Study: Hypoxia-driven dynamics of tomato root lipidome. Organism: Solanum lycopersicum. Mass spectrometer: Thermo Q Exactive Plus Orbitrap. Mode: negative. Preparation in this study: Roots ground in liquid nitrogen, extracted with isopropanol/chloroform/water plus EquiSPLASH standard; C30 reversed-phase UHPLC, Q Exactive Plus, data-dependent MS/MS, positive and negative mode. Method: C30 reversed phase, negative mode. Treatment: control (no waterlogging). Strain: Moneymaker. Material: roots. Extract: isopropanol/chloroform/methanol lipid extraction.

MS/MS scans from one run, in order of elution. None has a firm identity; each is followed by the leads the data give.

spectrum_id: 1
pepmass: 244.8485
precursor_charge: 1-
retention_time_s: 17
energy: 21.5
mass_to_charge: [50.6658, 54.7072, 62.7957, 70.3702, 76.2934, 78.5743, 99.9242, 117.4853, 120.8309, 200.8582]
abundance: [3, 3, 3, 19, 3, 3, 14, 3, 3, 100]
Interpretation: Reads as inorganic or metal-containing ion. This scan alone may not settle the call. Confidence 0.78.

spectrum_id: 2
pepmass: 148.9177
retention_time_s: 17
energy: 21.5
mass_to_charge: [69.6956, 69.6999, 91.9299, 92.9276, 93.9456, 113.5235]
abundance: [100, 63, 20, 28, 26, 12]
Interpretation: Reads as inorganic or metal-containing ion. This scan alone may not settle the call. Confidence 0.78.

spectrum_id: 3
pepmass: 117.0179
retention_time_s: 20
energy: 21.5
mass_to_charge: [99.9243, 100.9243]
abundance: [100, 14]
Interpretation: Reads as inorganic or metal-containing ion. This scan alone may not settle the call. Confidence 0.78. The spectrum may be mixed.

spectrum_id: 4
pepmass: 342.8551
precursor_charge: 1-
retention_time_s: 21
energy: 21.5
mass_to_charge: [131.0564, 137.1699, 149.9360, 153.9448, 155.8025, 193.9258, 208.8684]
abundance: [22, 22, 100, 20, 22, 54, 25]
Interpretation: Reads as inorganic or metal-containing ion. This scan alone may not settle the call. Confidence 0.78.

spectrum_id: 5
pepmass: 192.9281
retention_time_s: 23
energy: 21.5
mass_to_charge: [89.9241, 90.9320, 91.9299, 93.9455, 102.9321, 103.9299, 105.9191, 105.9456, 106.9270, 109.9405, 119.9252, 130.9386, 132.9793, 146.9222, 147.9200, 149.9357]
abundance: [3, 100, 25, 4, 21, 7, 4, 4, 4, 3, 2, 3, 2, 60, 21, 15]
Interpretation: Reads as inorganic or metal-containing ion. Confidence 0.80.

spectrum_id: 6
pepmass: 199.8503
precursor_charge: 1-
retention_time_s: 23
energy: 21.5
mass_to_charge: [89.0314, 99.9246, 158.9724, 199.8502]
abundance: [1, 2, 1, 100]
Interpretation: Reads as inorganic or metal-containing ion. This scan alone may not settle the call. Confidence 0.78.

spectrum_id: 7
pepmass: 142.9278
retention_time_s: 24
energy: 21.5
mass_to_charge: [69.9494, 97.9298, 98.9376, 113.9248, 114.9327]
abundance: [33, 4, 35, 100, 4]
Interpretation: Reads as inorganic or metal-containing ion. Confidence 0.80.

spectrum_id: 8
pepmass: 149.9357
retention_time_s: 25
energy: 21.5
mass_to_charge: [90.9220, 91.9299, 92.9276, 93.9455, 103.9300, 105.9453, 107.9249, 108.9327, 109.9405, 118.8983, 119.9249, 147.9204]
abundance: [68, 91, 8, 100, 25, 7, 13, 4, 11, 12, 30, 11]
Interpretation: Reads as inorganic or metal-containing ion. Confidence 0.80.

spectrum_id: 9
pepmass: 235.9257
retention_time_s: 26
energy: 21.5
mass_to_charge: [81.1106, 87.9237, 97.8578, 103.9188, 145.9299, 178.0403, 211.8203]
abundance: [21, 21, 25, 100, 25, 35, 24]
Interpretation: Reads as inorganic or metal-containing ion. Confidence 0.65.

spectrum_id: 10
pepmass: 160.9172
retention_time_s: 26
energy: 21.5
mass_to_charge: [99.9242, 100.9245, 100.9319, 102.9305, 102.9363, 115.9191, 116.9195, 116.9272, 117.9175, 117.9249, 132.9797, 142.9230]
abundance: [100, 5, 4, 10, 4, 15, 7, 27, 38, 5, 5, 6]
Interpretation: Reads as inorganic or metal-containing ion. Confidence 0.80. The spectrum may be mixed.

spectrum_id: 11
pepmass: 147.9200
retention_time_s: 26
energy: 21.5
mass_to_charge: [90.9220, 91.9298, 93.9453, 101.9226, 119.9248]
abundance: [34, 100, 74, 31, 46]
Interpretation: Reads as inorganic or metal-containing ion. Confidence 0.65.

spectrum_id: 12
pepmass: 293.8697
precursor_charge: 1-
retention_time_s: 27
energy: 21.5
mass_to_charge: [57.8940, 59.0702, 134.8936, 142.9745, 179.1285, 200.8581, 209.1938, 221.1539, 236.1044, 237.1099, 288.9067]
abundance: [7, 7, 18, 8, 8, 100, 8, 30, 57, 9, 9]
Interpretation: Reads as inorganic or metal-containing ion. Confidence 0.80.

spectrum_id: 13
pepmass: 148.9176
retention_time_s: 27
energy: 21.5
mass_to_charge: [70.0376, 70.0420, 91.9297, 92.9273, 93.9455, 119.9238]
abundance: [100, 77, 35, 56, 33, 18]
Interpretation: Reads as inorganic or metal-containing ion. Confidence 0.80.

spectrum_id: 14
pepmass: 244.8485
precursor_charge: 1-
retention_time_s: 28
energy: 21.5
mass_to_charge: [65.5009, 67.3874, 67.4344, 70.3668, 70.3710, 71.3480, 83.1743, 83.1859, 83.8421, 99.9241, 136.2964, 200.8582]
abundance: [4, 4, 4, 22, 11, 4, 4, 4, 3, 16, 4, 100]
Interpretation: Reads as inorganic or metal-containing ion. This scan alone may not settle the call. Confidence 0.78.

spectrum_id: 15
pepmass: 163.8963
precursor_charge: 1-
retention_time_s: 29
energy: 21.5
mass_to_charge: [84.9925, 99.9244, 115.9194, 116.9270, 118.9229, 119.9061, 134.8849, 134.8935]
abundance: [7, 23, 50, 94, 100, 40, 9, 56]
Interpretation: Reads as inorganic or metal-containing ion. Confidence 0.80.

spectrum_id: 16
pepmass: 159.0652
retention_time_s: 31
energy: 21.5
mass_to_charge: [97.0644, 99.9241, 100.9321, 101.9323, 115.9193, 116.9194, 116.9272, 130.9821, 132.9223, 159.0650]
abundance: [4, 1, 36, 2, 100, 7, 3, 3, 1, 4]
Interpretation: Reads as inorganic or metal-containing ion. Confidence 0.80. The spectrum may be mixed.

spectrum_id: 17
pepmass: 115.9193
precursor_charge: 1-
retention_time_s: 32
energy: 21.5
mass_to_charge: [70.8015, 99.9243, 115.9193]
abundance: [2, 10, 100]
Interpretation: Reads as inorganic or metal-containing ion. This scan alone may not settle the call. Confidence 0.78.

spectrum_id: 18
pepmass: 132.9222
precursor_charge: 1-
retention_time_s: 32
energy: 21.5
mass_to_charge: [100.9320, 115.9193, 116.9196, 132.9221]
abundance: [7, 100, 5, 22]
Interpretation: Reads as inorganic or metal-containing ion. This scan alone may not settle the call. Confidence 0.78.

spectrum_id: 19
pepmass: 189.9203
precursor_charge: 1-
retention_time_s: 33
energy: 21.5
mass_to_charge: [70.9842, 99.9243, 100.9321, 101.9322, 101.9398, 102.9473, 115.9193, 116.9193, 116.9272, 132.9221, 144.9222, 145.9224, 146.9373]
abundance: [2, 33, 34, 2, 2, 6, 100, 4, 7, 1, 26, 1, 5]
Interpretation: Reads as inorganic or metal-containing ion. Confidence 0.80.
